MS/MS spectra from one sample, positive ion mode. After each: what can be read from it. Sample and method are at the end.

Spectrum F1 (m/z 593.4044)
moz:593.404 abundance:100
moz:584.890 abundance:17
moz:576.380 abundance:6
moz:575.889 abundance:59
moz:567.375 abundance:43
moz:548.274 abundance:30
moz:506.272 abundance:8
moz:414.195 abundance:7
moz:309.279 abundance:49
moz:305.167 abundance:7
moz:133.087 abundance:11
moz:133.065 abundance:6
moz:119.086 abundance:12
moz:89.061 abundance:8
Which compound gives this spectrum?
Losses from the precursor: NH3 to 576.380. Low-mass fragments fit 119.086 C9H11+, 89.061 C4H9O2+. Retention time: 1.4 min.

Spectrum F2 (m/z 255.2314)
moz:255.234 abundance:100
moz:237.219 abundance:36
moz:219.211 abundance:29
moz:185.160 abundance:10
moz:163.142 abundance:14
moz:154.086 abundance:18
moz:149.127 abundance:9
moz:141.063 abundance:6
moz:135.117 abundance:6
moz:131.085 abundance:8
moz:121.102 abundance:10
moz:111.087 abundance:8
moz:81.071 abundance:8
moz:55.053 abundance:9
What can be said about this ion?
Ion C16H31O2+, likely [M+H]+ of C16H30O2; structure open. Retention time: 1.4 min.

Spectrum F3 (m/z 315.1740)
moz:315.175 abundance:50 ann:precursor
moz:117.070 abundance:100 ann:C9H9+
moz:115.055 abundance:14 ann:C9H7+
moz:91.056 abundance:19 ann:C7H7+
Best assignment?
Ion formula probably C23H23O+. Retention time: 1.4 min.

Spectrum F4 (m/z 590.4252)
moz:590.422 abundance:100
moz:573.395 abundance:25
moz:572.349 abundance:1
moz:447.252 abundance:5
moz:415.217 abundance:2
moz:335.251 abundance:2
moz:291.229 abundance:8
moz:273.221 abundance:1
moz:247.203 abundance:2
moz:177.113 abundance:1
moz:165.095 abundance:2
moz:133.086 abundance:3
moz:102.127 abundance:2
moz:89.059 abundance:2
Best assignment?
Low-mass fragments fit 102.127 C6H16N+, 89.059 C4H9O2+. Retention time: 1.5 min.

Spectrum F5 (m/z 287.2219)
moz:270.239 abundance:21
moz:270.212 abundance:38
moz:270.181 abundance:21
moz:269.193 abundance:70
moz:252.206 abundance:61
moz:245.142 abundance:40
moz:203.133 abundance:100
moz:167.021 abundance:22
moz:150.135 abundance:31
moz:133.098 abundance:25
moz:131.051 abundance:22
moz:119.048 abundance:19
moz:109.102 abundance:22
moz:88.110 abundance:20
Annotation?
Low-mass fragments fit 109.102 C8H13+. Retention time: 1.5 min.

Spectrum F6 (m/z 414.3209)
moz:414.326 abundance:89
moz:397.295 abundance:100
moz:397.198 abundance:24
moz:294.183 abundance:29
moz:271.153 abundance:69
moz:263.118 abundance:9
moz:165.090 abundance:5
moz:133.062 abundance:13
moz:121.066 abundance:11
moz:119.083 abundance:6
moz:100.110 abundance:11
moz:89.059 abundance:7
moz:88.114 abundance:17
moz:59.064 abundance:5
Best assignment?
Losses from the precursor: NH3 to 397.295. Ranked ion formulas (unconfirmed): C23H44NO5+ (score 0.69, explains 41%). If C23H44NO5+: fragments: 397.295 C23H41O5+, 271.153 C14H23O5+, 121.066 C8H9O+. Retention time: 1.5 min.

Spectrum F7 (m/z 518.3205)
moz:518.320 abundance:100 ann:precursor
moz:459.252 abundance:60 ann:C21H41NaO7P+ (loss of C3H9N)
moz:328.959 abundance:3
moz:146.980 abundance:4
moz:104.109 abundance:8
What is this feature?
Probably LPC 16:0, C24H50NO7P, as [M+Na]+. Retention time: 1.5 min.

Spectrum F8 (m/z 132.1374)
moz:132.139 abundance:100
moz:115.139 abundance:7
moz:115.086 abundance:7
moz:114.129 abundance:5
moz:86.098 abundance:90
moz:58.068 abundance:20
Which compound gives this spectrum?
Ion formula probably C7H18NO+. This scan alone may not settle the call. Much of the strong signal is not assigned to this ion. Retention time: 1.6 min.

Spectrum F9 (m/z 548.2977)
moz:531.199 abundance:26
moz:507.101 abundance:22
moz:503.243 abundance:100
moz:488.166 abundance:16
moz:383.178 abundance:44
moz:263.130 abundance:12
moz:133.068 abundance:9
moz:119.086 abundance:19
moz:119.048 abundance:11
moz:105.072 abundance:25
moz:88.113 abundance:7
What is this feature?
Losses from the precursor: C2H7N to 503.243. Low-mass fragments fit 119.086 C9H11+, 88.113 C5H14N+. Retention time: 1.6 min.

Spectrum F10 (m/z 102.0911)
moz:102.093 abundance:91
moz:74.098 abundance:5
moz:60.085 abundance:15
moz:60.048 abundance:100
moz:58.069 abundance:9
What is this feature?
Ion formula probably C5H12NO+. Retention time: 1.6 min.

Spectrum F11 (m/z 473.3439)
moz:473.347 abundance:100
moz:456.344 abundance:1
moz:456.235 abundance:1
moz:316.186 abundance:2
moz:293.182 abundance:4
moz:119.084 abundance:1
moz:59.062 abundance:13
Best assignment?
The ion is C24H50NaO7+. Another ion of the same compound would help confirm this. Retention time: 1.6 min.

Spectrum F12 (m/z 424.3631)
moz:424.361 abundance:99 ann:precursor
moz:407.337 abundance:57 ann:C22H47O6+ (loss of NH3)
moz:407.251 abundance:6
moz:239.147 abundance:100 ann:C10H23O6+
moz:195.121 abundance:5
moz:177.113 abundance:5
moz:133.086 abundance:22
moz:89.061 abundance:11
What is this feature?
Likely Laureth-5, CCCCCCCCCCCCOCCOCCOCCOCCOCCO or a close isomer (C22H46O6, [M+NH4]+). Retention time: 1.7 min.
Possible structures for C22H46O6 [M+NH4]+ (probability): Laureth-5, CCCCCCCCCCCCOCCOCCOCCOCCOCCO, p=78%; CCCCCCCCCCC(C)OCCOCCOCCOCCOCCO, p=4%; none of these, p=18%

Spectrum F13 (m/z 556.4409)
moz:556.443 abundance:100 ann:precursor
moz:539.415 abundance:16 ann:C28H59O9+ (loss of NH3)
moz:415.285 abundance:3
moz:371.227 abundance:18 ann:C16H35O9+
moz:283.170 abundance:1
moz:223.068 abundance:2
moz:221.139 abundance:1 ann:C10H21O5+
moz:213.217 abundance:1
moz:177.108 abundance:3
moz:133.086 abundance:5 ann:C6H13O3+
moz:89.061 abundance:5 ann:C4H9O2+
What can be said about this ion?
Tentatively Octaethylene glycol monododecyl ether, CCCCCCCCCCCCOCCOCCOCCOCCOCCOCCOCCOCCO or a related isomer (C28H58O9, [M+NH4]+). Retention time: 1.7 min.
Possible structures for C28H58O9 [M+NH4]+ (probability): Octaethylene glycol monododecyl ether, CCCCCCCCCCCCOCCOCCOCCOCCOCCOCCOCCOCCO, p=70%; none of these, p=30%

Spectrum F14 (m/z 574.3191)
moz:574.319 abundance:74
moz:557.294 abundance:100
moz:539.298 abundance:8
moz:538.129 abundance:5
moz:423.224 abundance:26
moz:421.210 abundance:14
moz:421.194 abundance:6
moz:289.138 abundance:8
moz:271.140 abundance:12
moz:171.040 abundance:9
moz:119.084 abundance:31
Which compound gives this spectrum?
Losses from the precursor: NH3 to 557.294. Low-mass fragments fit 171.040 C6H7N2O4+. Retention time: 1.7 min.

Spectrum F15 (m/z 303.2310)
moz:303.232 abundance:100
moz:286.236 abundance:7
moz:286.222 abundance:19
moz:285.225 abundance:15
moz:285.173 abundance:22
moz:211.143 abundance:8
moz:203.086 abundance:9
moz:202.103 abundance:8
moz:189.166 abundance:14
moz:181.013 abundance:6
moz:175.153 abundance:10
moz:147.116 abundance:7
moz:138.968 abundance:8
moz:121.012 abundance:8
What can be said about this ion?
Ion C20H31O2+, likely [M+H]+ of C20H30O2; structure open. Retention time: 1.7 min.

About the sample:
Run details: method: positive ion mode; run type: pooled QC
Dataset: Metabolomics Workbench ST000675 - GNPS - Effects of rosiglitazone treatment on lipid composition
Keywords: Metabolomics Workbench, ST000675, MS analysis
